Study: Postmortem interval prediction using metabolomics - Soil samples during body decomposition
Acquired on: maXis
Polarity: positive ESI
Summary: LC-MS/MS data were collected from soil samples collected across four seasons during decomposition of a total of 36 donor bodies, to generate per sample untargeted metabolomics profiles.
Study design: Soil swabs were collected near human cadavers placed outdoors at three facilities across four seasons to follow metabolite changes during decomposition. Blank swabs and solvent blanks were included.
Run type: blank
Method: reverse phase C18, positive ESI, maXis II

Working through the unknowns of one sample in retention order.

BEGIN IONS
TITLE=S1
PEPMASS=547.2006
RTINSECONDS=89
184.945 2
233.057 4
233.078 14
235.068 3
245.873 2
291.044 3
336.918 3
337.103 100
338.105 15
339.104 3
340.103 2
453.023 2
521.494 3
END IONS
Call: Candidate ion formulas, none certain: C25H31N4O10+ (score 0.08, explains 74%).

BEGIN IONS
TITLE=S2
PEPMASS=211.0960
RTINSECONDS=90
97.100 15 C7H13+
105.033 24 C7H5O+ benzoyl
106.040 10
149.059 100 C9H9O2+ (*CCOC(=O)c1ccccc1)
149.814 5
150.057 13
152.880 4
194.988 13
197.010 5
END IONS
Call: [M+H]+ of C11H14O4, probably 2-(2-Hydroxyethoxy)ethyl benzoate, O=C(OCCOCCO)c1ccccc1.
Possible structures for C11H14O4 [M+H]+ (probability): 2-(2-Hydroxyethoxy)ethyl benzoate, O=C(OCCOCCO)c1ccccc1 (79%) | none of these (21%)

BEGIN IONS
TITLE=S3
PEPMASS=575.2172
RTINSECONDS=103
233.052 5
233.086 8
234.062 5
258.082 5
261.110 36
265.139 7 C13H22NaO4+
267.145 5 C11H23O7+
337.012 9
337.058 14 C15H13O9+
337.100 69
338.106 14
339.221 13
365.135 100
366.141 22
401.244 6
407.073 7
447.293 5
542.185 5
END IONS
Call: Likely formula C31H36O9 ([M+Na]+, ion C31H36NaO9+). A better scan would help confirm this.

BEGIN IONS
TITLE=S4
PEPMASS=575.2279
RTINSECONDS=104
105.033 9 C7H5O+
160.992 6 CH5O9+
243.105 7 C8H19O8+
261.106 30
262.112 6
291.115 8
321.214 7
337.102 85 C18H18NaO5+
338.109 11
357.221 9
363.135 6 C24H20NaO2+
365.094 21
365.133 100 C20H22NaO5+
366.144 21
367.139 11
393.068 6
519.127 6
541.179 7
END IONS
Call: Likely formula C31H36O9 ([M+Na]+, ion C31H36NaO9+).

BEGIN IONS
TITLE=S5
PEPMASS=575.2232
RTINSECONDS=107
233.051 7
233.076 7 C11H14NaO4+
261.109 30
263.122 4 C13H20NaO4+
263.150 5 C12H23O6+
321.147 4
333.220 5
337.009 5
337.056 12
337.107 100
338.078 11
338.113 18
358.185 6
365.033 6
365.062 9
365.135 86
366.056 8
366.137 30
END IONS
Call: Likely formula C31H36O9 ([M+Na]+, ion C31H36NaO9+).

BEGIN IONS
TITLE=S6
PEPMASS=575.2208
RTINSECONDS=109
215.906 4
233.072 8
261.019 7
261.106 31
334.657 4
337.101 84 C18H18NaO5+
337.177 6
338.120 10
339.125 6 C20H19O5+
357.236 5
365.056 9
365.134 100 C20H22NaO5+
366.133 36
367.135 5
369.777 7
394.927 5
460.141 5
476.194 5
END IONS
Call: Likely formula C31H36O9 ([M+Na]+, ion C31H36NaO9+).

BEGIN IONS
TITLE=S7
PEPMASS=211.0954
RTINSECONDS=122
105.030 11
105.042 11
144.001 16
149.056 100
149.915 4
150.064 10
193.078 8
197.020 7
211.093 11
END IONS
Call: Composition C11H15O4+; not identified further. A better scan would help confirm this. Some main peaks are unassigned, so the spectrum may be mixed.

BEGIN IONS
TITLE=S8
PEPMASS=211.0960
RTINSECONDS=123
105.037 38
106.036 15
149.059 100 C9H9O2+ (*CCOC(=O)c1ccccc1)
211.094 36 C11H15O4+ (precursor)
END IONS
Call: [M+H]+ of C11H14O4, probably 2-(2-Hydroxyethoxy)ethyl benzoate, O=C(OCCOCCO)c1ccccc1. Likely class: Benzene and substituted derivatives. A better scan would help confirm this.
Possible structures for C11H14O4 [M+H]+ (probability): 2-(2-Hydroxyethoxy)ethyl benzoate, O=C(OCCOCCO)c1ccccc1 (77%) | none of these (23%)

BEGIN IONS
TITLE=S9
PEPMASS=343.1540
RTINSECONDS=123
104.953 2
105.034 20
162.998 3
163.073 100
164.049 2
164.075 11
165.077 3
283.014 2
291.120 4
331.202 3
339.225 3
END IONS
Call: Composition C20H23O5+; not identified further. A better scan would help confirm this. Some main peaks are unassigned, so the spectrum may be mixed.

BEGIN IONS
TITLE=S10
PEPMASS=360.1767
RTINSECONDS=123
105.034 13 C7H5O+
163.038 9 C9H7O3+
163.076 100 C10H11O2+
164.033 8 C8H6NO3+
164.073 19
220.847 7
251.048 13
251.197 3
324.801 7
331.201 7
339.217 14
343.146 9
END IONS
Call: [M+NH4]+ of C20H22O5; best candidate, uncertain: Di(propylene glycol) dibenzoate, CC(COCC(C)OC(=O)c1ccccc1)OC(=O)c1ccccc1. Likely class: Benzene and substituted derivatives. A better scan would help confirm this.
Possible structures for C20H22O5 [M+NH4]+ (probability): Di(propylene glycol) dibenzoate, CC(COCC(C)OC(=O)c1ccccc1)OC(=O)c1ccccc1 (56%) | 2-(2-benzoyloxypropoxy)propyl benzoate, CC(COC(=O)c1ccccc1)OCC(C)OC(=O)c1ccccc1 (10%) | 2-(1-benzoyloxypropan-2-yloxy)propyl benzoate, CC(COC(=O)c1ccccc1)OC(C)COC(=O)c1ccccc1 (5%) | 3-(3-benzoyloxypropoxy)propyl benzoate, O=C(OCCCOCCCOC(=O)c1ccccc1)c1ccccc1 (4%) | none of these (25%)

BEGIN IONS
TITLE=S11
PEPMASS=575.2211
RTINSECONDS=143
186.800 8
261.027 6
261.065 7
261.100 19
262.124 8
262.730 8
265.153 6 C17H22NaO+
315.151 6
337.036 4
337.094 51 C16H17O8+
338.100 10
365.051 6
365.134 100
366.126 11
366.849 5
532.304 6
541.177 6
573.296 6
END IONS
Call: Likely formula C31H36O9 ([M+Na]+, ion C31H36NaO9+). A better scan would help confirm this.

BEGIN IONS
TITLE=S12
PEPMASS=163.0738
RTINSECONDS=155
105.033 34 C7H5O+
135.081 7 C9H11O+
163.075 100 C10H11O2+ (precursor)
END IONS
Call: Composition C10H11O2+; not identified further. A better scan would help confirm this.
Possible structures (probability): Allyl benzoate, C=CCOC(=O)c1ccccc1 as [M+H]+ (34%) | Benzoylacetone, CC(=O)CC(=O)c1ccccc1 as [M+H]+ (10%) | 3-hydroxypropyl benzoate, O=C(OCCCO)c1ccccc1 as [M+H-H2O]+ (5%) | none of these (51%)

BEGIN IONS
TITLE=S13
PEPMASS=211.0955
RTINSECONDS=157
105.035 52 C7H5O+ benzoyl
106.038 11
149.058 100 C9H9O2+ (*CCOC(=O)c1ccccc1)
150.013 2
150.069 10
183.997 7
197.009 10
211.097 8 C11H15O4+ (precursor)
END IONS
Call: [M+H]+ of C11H14O4, probably 2-(2-Hydroxyethoxy)ethyl benzoate, O=C(OCCOCCO)c1ccccc1. Likely class: Benzene and substituted derivatives.
Possible structures for C11H14O4 [M+H]+ (probability): 2-(2-Hydroxyethoxy)ethyl benzoate, O=C(OCCOCCO)c1ccccc1 (74%) | none of these (26%)

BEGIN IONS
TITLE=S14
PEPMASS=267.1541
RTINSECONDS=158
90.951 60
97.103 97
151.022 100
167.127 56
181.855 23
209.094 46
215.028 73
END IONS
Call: Ion formula probably C13H24NaO4+. A better scan would help confirm this.

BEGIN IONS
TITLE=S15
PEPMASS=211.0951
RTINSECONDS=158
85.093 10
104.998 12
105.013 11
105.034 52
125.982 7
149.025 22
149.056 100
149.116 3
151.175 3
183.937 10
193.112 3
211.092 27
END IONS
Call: Composition C11H15O4+; not identified further. A better scan would help confirm this.

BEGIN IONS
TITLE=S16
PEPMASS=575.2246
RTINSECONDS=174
229.936 5
233.033 5
233.083 6 C13H13O4+
261.048 5
261.111 50
262.094 8
262.155 5
263.075 6
267.061 5 C14H12NaO4+
288.122 5
312.891 6
337.104 64
338.102 15
339.223 7
365.140 100
366.136 25
417.094 6 C22H18NaO7+
499.189 5 C25H32NaO9+
END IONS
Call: Likely formula C31H36O9 ([M+Na]+, ion C31H36NaO9+). A better scan would help confirm this.

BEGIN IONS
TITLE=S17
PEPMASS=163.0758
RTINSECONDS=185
75.927 10
89.057 11
105.035 35 C7H5O+
163.075 100 C10H11O2+ (precursor)
END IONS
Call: Ion formula probably C10H11O2+.
Possible structures for C10H10O2 [M+H]+ (probability): Benzoylacetone, CC(=O)CC(=O)c1ccccc1 (30%) | Allyl benzoate, C=CCOC(=O)c1ccccc1 (3%) | 1-(7-methoxycyclohepta-1,3,4,6-tetraen-1-yl)ethanone, COC1=CC=C=CC=C1C(C)=O (3%) | none of these (64%)

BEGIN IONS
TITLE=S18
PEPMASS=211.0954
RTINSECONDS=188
105.032 30 C7H5O+ benzoyl
106.032 8
118.050 8
133.098 7
148.966 11
149.033 19
149.061 100 C9H9O2+ (*CCOC(=O)c1ccccc1)
150.024 5
150.063 9
176.970 10
177.123 6
211.094 23
END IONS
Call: [M+H]+ of C11H14O4, probably 2-(2-Hydroxyethoxy)ethyl benzoate, O=C(OCCOCCO)c1ccccc1. A better scan would help confirm this.
Possible structures for C11H14O4 [M+H]+ (probability): 2-(2-Hydroxyethoxy)ethyl benzoate, O=C(OCCOCCO)c1ccccc1 (77%) | none of these (23%)

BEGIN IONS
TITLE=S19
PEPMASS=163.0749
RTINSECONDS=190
105.015 11
105.034 27 C7H5O+
107.050 8 C7H7O+
163.075 100 C10H11O2+ (precursor)
END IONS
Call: Likely formula C10H10O2 ([M+H]+, ion C10H11O2+).
Possible structures for C10H10O2 [M+H]+ (probability): Benzoylacetone, CC(=O)CC(=O)c1ccccc1 (30%) | 1-(7-methoxycyclohepta-1,3,4,6-tetraen-1-yl)ethanone, COC1=CC=C=CC=C1C(C)=O (10%) | Allyl benzoate, C=CCOC(=O)c1ccccc1 (9%) | none of these (51%)

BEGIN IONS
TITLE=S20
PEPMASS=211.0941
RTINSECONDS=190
105.034 38 C7H5O+ benzoyl
149.032 11
149.060 100 C9H9O2+ (*CCOC(=O)c1ccccc1)
162.002 7
180.078 9
211.098 9 C11H15O4+ (precursor)
END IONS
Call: [M+H]+ of C11H14O4, probably 2-(2-Hydroxyethoxy)ethyl benzoate, O=C(OCCOCCO)c1ccccc1.
Possible structures for C11H14O4 [M+H]+ (probability): 2-(2-Hydroxyethoxy)ethyl benzoate, O=C(OCCOCCO)c1ccccc1 (70%) | none of these (30%)

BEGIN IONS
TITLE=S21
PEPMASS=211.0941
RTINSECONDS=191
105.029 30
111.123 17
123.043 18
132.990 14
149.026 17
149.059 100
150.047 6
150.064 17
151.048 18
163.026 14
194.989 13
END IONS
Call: Composition C11H15O4+; not identified further. A better scan would help confirm this.

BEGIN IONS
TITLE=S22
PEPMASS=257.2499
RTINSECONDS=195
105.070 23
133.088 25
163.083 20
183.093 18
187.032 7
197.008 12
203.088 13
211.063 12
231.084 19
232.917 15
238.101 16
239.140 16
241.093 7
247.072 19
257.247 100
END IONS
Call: Ion formula probably C16H33O2+. A better scan would help confirm this. Some main peaks are unassigned, so the spectrum may be mixed.

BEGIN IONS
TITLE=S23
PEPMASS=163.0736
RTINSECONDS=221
105.033 38 C7H5O+
106.029 13
137.100 10
163.076 100 C10H11O2+ (precursor)
END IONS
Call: Ion formula probably C10H11O2+. Possibly formed in the source.

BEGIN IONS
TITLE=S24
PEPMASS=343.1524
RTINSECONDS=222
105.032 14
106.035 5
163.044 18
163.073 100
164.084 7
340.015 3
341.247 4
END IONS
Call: Composition C20H23O5+; not identified further. A better scan would help confirm this. Some main peaks are unassigned, so the spectrum may be mixed.

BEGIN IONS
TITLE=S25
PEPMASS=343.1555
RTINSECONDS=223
105.018 9 C3H5O4+
105.034 19 C7H5O+
106.023 4
123.036 2
162.126 4
163.048 13
163.075 100 C10H11O2+
164.048 3
164.072 10
165.081 3
265.177 3
301.146 4
303.019 2
313.193 2
341.216 2
343.153 2 C20H23O5+ (precursor)
END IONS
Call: [M+H]+ of C20H22O5; best candidate, uncertain: Di(propylene glycol) dibenzoate, CC(COCC(C)OC(=O)c1ccccc1)OC(=O)c1ccccc1. Likely class: Benzene and substituted derivatives. A better scan would help confirm this.
Possible structures for C20H22O5 [M+H]+ (probability): Di(propylene glycol) dibenzoate, CC(COCC(C)OC(=O)c1ccccc1)OC(=O)c1ccccc1 (57%) | 2-(2-benzoyloxypropoxy)propyl benzoate, CC(COC(=O)c1ccccc1)OCC(C)OC(=O)c1ccccc1 (10%) | 3-(3-benzoyloxypropoxy)propyl benzoate, O=C(OCCCOCCCOC(=O)c1ccccc1)c1ccccc1 (9%) | 2-(1-benzoyloxypropan-2-yloxy)propyl benzoate, CC(COC(=O)c1ccccc1)OC(C)COC(=O)c1ccccc1 (8%) | none of these (16%)
